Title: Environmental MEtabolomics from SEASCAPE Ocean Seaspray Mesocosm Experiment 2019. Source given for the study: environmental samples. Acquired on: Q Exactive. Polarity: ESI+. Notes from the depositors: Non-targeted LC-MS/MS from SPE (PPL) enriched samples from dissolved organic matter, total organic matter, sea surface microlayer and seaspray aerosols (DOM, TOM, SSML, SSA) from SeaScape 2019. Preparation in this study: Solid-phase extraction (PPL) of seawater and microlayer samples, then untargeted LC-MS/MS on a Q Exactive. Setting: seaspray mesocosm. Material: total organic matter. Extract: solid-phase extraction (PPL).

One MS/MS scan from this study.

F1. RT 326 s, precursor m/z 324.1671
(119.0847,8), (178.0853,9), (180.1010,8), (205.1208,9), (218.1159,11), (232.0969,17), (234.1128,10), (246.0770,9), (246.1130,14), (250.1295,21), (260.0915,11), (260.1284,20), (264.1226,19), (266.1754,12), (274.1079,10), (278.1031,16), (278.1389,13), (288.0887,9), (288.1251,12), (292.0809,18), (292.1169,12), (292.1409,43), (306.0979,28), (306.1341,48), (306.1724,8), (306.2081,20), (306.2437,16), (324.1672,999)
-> Mass differences fit CH4O to 292.1409. Formula: undetermined. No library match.
